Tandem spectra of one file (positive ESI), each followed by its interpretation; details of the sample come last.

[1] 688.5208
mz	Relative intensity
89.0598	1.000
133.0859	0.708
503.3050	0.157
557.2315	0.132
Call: Ion C34H74NO12+, likely [M+NH4]+ of C34H70O12; structure open. Likely class: Organooxygen compounds. (p = 0.87).
Assigned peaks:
  89.0598 C4H9O2+
  133.0859 C6H13O3+
  503.3050 C22H47O12+
Possible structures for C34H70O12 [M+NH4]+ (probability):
  CCCCCCCCCCCCOCCOCCOCCOCCOCCOCCOCCOCCOCCOCCOCCO: 0.36
  CCCCCCCCCCC(C)OCCOCCOCCOCCOCCOCCOCCOCCOCCOCCOCCO (in silico): 0.04
  not listed: 0.60

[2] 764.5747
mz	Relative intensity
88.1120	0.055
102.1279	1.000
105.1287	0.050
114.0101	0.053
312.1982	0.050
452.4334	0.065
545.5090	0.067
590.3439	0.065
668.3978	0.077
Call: Small ions: 102.1279 C6H16N+, 88.1120 C5H14N+. No confident formula. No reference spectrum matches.

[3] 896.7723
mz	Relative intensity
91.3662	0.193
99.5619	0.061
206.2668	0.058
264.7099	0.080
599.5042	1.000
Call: Best ion formula, uncertain: C57H102NO6+.
Assigned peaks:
  599.5042 C39H67O4+

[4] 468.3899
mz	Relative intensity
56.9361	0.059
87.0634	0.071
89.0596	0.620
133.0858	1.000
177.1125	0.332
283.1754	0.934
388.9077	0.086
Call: Ion C24H54NO7+, likely [M+NH4]+ of C24H50O7; structure open. Likely class: Organooxygen compounds. (p = 0.88).
Assigned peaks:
  283.1754 C12H27O7+
Possible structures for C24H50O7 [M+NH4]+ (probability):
  Hexaethylene glycol monododecyl ether, CCCCCCCCCCCCOCCOCCOCCOCCOCCOCCO: 0.15
  CCCCCCCCCCC(C)OCCOCCOCCOCCOCCOCCO (in silico): 0.05
  CCCCCCCC(CCCC)OCCOCCOCCOCCOCCOCCO: 0.04
  not listed: 0.76

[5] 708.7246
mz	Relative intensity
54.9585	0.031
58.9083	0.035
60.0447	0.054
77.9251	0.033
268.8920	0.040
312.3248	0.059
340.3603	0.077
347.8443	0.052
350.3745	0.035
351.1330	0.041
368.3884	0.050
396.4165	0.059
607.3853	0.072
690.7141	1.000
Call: Mass differences fit H2O to 690.7141. Small ions: 60.0447 C2H6NO+. No confident formula. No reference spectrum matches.

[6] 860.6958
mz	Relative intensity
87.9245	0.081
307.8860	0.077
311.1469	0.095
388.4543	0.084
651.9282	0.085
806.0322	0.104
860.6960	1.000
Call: Ion formula C50H95NNaO8+; adduct and structure open. This ion alone may not settle the call.

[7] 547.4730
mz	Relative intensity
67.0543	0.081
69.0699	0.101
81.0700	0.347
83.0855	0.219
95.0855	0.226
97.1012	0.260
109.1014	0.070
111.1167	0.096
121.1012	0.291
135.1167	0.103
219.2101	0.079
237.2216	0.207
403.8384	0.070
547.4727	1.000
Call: Best ion formula, uncertain: C35H63O4+.
Assigned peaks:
  67.0543 C5H7+
  69.0699 C5H9+
  81.0700 C6H9+
  83.0855 C6H11+
  95.0855 C7H11+
  97.1012 C7H13+
  109.1014 C8H13+
  111.1167 C8H15+
  121.1012 C9H13+
  135.1167 C10H15+
  219.2101 C16H27+
  237.2216 C16H29O+
  547.4727 precursor

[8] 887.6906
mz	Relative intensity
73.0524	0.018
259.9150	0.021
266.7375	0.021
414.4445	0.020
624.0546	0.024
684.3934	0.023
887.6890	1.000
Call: Ion formula C59H92NaO4+; adduct and structure open. This ion alone may not settle the call.

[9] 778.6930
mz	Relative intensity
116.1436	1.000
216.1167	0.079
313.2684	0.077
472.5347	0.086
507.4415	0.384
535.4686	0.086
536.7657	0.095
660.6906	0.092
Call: Best ion formula, uncertain: C48H92NO6+. Likely class: Glycerolipids. This scan alone may not settle the call. (p = 0.85).
Assigned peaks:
  507.4415 C32H59O4+

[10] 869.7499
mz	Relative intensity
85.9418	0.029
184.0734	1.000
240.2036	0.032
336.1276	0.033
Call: A weak lead: SM 46:2;O2, C51H101N2O6P, [M+H]+. (p = 0.64).
Assigned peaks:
  184.0734 C5H15NO4P+

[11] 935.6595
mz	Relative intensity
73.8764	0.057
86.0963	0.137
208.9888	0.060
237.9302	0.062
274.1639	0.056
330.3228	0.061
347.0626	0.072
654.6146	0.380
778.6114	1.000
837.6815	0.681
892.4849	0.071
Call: Mass differences fit H3PO4 to 837.6815. Small ions: 86.0963 C5H12N+. No confident formula. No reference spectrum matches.

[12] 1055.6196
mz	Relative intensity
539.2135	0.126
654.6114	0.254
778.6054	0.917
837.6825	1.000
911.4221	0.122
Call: Reads as salt cluster ion (C2H17NO32S2P6Na7K2+). (p = 0.67).

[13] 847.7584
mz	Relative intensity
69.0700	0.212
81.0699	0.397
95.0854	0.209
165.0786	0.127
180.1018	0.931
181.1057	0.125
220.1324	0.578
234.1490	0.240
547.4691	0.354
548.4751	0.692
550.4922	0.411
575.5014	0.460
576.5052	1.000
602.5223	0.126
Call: Ion formula C53H100NO6+; adduct and structure open. Likely class: Glycerolipids. What was isolated is the M+1 isotope of that ion. (p = 0.96).

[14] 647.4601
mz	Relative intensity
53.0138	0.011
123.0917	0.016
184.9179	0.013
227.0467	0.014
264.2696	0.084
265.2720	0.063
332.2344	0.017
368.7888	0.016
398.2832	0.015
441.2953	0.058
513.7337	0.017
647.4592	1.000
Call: Best ion formula, uncertain: C42H64O3P+. This scan alone may not settle the call.

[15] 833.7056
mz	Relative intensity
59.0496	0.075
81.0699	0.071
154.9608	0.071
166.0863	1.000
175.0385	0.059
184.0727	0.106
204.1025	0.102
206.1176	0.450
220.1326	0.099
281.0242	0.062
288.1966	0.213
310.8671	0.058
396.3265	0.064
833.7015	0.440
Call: Small ions: 81.0699 C6H9+, 59.0496 C3H7O+. No confident formula. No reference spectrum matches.

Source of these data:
Organism or sample type: Homo sapiens
Instrument: Thermo Q Exactive Orbitrap
Study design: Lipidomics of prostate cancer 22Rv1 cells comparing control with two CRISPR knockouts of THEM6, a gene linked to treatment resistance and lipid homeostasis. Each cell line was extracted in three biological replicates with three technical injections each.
Genotype: THEM6 knockout 2 (CRISPR)
Strain: 22Rv1
Material: prostate cancer cells
Extract: butanol-methanol 1:1
Run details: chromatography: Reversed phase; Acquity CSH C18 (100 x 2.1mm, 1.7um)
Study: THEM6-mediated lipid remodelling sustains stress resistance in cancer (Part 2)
